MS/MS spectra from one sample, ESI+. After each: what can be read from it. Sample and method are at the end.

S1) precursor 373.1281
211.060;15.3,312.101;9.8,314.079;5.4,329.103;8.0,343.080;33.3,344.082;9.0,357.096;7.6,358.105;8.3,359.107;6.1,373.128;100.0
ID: [M+H]+ of C20H20O7; a weak lead is Sinensetin, COc1ccc(-c2cc(=O)c3c(OC)c(OC)c(OC)cc3o2)cc1OC or something close to it. Class: Flavonoids. RT 295 s.
Ranked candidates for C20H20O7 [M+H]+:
0.25 Sinensetin, COc1ccc(-c2cc(=O)c3c(OC)c(OC)c(OC)cc3o2)cc1OC
0.05 5,6,2',3',4'-Pentamethoxyflavone, COc1ccc(-c2cc(=O)c3c(OC)c(OC)ccc3o2)c(OC)c1OC
0.70 not listed
Annotated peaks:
373.128: C20H21O7+ precursor
357.096: C19H17O7+ loss of CH4
343.080: C18H15O7+ loss of C2H6
329.103: C18H17O6+ loss of C2H4O
211.060: C10H11O5+ loss of C10H10O2

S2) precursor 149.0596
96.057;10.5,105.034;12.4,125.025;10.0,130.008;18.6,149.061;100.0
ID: Ion C9H9O2+, likely [M+H]+ of C9H8O2; structure open. RT 311 s.

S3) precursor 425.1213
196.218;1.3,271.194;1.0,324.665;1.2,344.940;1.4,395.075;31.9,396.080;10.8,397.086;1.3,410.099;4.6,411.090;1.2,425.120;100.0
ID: Ion C21H22NaO8+, likely [M+Na]+ of C21H22O8; structure open. A better scan would help confirm this. RT 315 s.
Annotated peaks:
425.120: C21H22NaO8+ precursor
395.075: C19H16NaO8+ loss of C2H6

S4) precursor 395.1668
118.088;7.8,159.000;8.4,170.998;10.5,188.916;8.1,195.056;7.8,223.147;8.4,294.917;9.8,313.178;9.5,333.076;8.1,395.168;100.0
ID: Composition C18H28NaO8+; not identified further. This ion alone may not settle the call. RT 319 s.

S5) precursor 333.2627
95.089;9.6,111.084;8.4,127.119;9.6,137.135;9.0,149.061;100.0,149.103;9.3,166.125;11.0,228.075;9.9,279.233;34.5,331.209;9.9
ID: Ranked ion formulas (unconfirmed): C18H37O5+, score 0.12. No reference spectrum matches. RT 326 s.

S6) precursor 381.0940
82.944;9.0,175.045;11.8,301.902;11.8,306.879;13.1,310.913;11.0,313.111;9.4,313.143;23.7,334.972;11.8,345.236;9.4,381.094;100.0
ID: Ion formula probably C19H18NaO7+. A better scan would help confirm this. RT 339 s.

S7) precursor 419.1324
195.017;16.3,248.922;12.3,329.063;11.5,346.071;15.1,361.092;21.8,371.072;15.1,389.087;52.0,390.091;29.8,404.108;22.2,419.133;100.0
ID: Ion C21H23O9+, likely [M+H]+ of C21H22O9; structure open. RT 340 s.
Ranked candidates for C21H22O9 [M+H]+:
0.15 COc1ccc(-c2oc3c(OC)c(OC)c(OC)c(O)c3c(=O)c2OC)cc1OC
0.04 7-Hydroxy-3,3',4',5,6,8-hexamethoxyflavone, COc1ccc(-c2oc3c(OC)c(O)c(OC)c(OC)c3c(=O)c2OC)cc1OC
0.04 Natsudaidain, COc1ccc(-c2oc3c(OC)c(OC)c(OC)c(OC)c3c(=O)c2O)cc1OC
0.03 8-Hydroxy-3,5,7,3',4',5'-hexamethoxyflavone, COc1cc(-c2oc3c(O)c(OC)cc(OC)c3c(=O)c2OC)cc(OC)c1OC
0.74 not listed
Annotated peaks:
419.133: C21H23O9+ precursor
389.087: C19H17O9+ loss of C2H6
361.092: C18H17O8+ loss of C3H6O
329.063: C17H13O7+ loss of C4H10O2

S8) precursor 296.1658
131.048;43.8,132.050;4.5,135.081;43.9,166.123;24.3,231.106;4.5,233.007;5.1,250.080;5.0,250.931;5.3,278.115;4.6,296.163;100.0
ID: Ion C19H22NO2+, likely [M+H]+ of C19H21NO2; structure open. A better scan would help confirm this. RT 344 s.
Ranked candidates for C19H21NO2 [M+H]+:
0.34 Herclavine, COc1ccc(CCN(C)C(=O)C=Cc2ccccc2)cc1
0.05 CC(NC(=O)C=Cc1ccccc1)=C1C(=O)CC2C1C2(C)C
0.61 not listed
Annotated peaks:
296.163: C19H22NO2+ precursor
166.123: C10H16NO+ loss of C9H6O
135.081: C9H11O+ loss of C10H11NO
131.048: C9H7O+ loss of C10H15NO

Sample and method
Organism: Citrus sinensis
MS platform: maXis 4G
Preparation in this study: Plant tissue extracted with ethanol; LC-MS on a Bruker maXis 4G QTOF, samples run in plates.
Sample: hlb disease rating: 4.5; strain: Valencia; genotype: rootstock: Swingle; health: Sick; material: Leaf
Data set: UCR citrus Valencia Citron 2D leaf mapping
